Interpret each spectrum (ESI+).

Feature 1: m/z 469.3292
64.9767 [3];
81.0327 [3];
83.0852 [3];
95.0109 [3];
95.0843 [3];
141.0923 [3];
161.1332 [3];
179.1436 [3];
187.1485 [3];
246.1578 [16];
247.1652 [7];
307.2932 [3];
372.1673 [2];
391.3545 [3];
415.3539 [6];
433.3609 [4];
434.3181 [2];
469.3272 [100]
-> Fragments with one fitting formula: 83.0852 C6H11+.

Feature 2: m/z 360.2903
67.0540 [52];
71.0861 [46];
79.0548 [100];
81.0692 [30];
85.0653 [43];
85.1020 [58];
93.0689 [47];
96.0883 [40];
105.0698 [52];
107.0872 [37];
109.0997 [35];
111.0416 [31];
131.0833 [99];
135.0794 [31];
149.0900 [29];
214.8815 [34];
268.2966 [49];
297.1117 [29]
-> Ion formula probably C23H38NO2+.

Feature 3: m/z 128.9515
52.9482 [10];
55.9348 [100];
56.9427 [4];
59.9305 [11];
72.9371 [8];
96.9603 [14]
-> Likely inorganic or metal-containing ion. Confidence 0.80.

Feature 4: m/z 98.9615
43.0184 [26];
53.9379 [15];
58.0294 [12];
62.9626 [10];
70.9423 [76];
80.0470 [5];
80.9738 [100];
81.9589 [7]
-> Likely inorganic or metal-containing ion. Confidence 0.80.

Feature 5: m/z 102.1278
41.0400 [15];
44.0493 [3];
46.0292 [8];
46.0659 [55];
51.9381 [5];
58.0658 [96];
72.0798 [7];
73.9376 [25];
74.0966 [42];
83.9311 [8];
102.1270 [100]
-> [M+H]+ of C6H15N, probably Triethylamine, CCN(CC)CC. Confidence 0.79.
Peaks: 102.1270 precursor; 74.0966 C4H12N+; 72.0798 C4H10N+; 58.0658 C3H8N+; 46.0659 C2H8N+
Possible structures for C6H15N [M+H]+ (probability): Triethylamine, CCN(CC)CC 79%; something else 21%

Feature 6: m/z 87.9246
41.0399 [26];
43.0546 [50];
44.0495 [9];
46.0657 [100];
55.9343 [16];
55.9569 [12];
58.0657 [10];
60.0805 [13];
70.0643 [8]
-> Not annotated.

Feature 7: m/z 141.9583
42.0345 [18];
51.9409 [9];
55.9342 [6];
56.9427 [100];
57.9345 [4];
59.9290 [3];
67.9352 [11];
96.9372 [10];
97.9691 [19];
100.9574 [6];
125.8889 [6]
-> Likely inorganic or metal-containing ion. Confidence 0.80.

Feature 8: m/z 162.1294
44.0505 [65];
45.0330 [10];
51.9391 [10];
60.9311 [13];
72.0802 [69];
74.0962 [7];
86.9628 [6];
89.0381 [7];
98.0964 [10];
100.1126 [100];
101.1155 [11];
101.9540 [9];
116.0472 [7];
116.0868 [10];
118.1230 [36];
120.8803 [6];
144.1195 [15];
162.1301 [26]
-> Mass differences fit H2O to 144.1195. Fragments with one fitting formula: 74.0962 C4H12N+, 72.0802 C4H10N+.

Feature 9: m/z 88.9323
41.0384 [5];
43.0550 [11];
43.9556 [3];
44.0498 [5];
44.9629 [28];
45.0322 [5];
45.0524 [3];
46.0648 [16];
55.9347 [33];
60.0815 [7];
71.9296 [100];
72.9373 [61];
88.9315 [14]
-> Likely inorganic or metal-containing ion. Confidence 0.80.

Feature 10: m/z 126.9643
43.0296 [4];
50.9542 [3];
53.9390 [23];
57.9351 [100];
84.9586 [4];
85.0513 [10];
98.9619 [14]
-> Likely inorganic or metal-containing ion. Confidence 0.80.

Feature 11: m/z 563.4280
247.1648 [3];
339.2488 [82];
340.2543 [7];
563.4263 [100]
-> Ion formula probably C32H60NaO6+. Confidence 0.59.
Peaks: 563.4263 precursor; 339.2488 C18H36NaO4+

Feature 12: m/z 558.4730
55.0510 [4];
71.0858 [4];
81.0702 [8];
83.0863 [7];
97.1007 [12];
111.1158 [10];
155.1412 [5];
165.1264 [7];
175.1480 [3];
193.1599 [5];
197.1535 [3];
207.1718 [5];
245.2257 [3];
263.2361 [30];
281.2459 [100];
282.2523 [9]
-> Ion C32H64NO6+, likely [M+NH4]+ of C32H60O6; structure open. Confidence 0.77.
Peaks: 281.2459 C18H33O2+; 263.2361 C18H31O+; 165.1264 C11H17O+; 111.1158 C8H15+; 97.1007 C7H13+; 83.0863 C6H11+; 81.0702 C6H9+

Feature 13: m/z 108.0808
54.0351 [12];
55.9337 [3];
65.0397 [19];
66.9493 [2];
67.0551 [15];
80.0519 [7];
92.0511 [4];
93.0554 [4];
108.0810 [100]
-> Ion formula probably C7H10N+. The call may need more than this one scan.

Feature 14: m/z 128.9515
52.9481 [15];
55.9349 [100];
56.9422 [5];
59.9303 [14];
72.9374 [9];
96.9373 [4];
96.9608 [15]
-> Likely inorganic or metal-containing ion. Confidence 0.80.

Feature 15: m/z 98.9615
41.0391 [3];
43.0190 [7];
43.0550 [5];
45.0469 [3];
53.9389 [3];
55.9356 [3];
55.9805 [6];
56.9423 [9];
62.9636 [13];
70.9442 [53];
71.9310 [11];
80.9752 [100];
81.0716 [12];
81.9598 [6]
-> Likely inorganic or metal-containing ion. Confidence 0.80.

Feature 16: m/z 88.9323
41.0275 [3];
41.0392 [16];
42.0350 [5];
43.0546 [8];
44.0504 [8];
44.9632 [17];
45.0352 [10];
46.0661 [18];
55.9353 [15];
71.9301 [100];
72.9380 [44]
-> Probably not a sample metabolite as such: iron adduct ion, FeHO2+. Confidence 0.97.

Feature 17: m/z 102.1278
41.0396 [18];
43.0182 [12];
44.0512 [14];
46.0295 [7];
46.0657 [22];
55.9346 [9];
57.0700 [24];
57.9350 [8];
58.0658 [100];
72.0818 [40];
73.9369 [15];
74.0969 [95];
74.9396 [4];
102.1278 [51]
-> Ion formula probably C6H16N+. The call may need more than this one scan. Confidence 0.77.
Peaks: 102.1278 precursor; 74.0969 C4H12N+; 58.0658 C3H8N+; 57.0700 C4H9+; 46.0657 C2H8N+
Possible structures for C6H15N [M+H]+ (probability): Triethylamine, CCN(CC)CC 57%; something else 43%

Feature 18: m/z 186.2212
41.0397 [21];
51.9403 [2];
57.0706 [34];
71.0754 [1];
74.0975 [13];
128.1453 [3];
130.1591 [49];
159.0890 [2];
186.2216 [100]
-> Ion formula probably C12H28N+. The call may need more than this one scan. Confidence 0.84.
Peaks: 186.2216 precursor; 130.1591 C8H20N+; 57.0706 C4H9+

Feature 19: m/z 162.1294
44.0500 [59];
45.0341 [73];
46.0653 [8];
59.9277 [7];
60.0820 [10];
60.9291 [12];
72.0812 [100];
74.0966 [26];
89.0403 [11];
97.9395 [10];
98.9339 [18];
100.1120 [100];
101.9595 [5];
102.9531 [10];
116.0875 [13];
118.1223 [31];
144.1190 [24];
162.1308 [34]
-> Mass differences fit H2O to 144.1190, C2H6O to 116.0875. Fragments with one fitting formula: 100.1120 C6H14N+, 74.0966 C4H12N+, 46.0653 C2H8N+, 44.0500 C2H6N+.

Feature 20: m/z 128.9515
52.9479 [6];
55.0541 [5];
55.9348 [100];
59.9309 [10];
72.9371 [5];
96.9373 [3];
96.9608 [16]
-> Likely inorganic or metal-containing ion. Confidence 0.80.

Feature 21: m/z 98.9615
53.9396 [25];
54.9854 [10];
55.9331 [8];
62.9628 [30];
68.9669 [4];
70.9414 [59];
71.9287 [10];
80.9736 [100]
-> Likely inorganic or metal-containing ion. Confidence 0.80.

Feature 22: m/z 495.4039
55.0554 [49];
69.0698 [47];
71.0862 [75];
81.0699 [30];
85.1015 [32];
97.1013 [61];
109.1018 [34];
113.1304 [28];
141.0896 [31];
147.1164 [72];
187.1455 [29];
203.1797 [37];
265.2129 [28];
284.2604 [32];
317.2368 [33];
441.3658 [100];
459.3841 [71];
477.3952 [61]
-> Ion formula probably C30H55O5+. Confidence 0.55.
Peaks: 477.3952 C30H53O4+; 459.3841 C30H51O3+; 203.1797 C15H23+; 147.1164 C11H15+; 141.0896 C8H13O2+; 109.1018 C8H13+; 97.1013 C7H13+; 85.1015 C6H13+; 81.0699 C6H9+; 71.0862 C5H11+; 69.0698 C5H9+
Possible structures for C30H54O5 [M+H]+ (probability): CC(C)(O)CCCC(C)(O)C1CCC2(C)C1C(O)CC1C3(C)CCC(O)C(C)(C)C3C(O)CC12C 14%; something else 86%

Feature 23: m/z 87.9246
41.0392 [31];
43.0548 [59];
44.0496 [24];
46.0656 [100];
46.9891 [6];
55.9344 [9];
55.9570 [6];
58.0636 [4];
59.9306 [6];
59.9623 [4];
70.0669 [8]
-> No annotation.

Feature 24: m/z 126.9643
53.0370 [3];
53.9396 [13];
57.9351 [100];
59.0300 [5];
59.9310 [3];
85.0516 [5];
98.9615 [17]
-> Likely inorganic or metal-containing ion. Confidence 0.80.

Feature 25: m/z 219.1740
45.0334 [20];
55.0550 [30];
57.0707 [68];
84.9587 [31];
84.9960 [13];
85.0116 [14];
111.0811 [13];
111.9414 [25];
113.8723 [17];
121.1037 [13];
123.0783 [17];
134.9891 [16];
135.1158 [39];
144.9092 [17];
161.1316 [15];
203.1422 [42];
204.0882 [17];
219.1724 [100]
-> Ion C15H23O+, likely [M+H]+ of C15H22O; structure open. Confidence 0.80.
Peaks: 219.1724 precursor; 203.1422 C14H19O+; 161.1316 C12H17+; 135.1158 C10H15+; 111.0811 C7H11O+; 57.0707 C4H9+; 55.0550 C4H7+; 45.0334 C2H5O+

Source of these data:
Organism or sample type: Homo sapiens
Acquired on: 6545 Q-TOF LC/MS
Study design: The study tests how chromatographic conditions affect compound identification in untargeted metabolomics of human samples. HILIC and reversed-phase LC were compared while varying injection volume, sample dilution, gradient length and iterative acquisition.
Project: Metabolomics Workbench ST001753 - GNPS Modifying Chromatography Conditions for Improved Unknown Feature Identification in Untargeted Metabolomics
Tags: GNPS
